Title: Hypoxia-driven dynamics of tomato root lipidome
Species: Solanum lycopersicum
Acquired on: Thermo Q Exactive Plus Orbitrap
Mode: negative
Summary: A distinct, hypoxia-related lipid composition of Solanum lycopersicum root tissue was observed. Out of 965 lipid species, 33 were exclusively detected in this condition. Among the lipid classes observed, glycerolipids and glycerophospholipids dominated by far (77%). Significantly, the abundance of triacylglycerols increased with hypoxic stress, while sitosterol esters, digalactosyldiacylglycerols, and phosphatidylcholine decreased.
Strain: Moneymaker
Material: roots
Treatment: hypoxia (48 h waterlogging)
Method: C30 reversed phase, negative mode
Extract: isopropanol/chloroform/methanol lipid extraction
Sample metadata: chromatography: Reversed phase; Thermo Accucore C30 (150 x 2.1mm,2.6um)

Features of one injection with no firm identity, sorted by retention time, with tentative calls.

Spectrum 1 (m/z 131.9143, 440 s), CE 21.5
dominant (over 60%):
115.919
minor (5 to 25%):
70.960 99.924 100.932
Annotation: Reads as inorganic or metal-containing ion. A better scan would help confirm this.

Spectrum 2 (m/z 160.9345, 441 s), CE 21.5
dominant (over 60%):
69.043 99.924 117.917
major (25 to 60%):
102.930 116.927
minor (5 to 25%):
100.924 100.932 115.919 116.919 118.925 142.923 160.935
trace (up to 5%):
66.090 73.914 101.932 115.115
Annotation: Reads as inorganic or metal-containing ion. The spectrum may be mixed.

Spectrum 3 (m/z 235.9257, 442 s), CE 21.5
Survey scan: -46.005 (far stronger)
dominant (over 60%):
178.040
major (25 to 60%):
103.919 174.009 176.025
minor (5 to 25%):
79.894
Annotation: Reads as inorganic or metal-containing ion. A better scan would help confirm this.
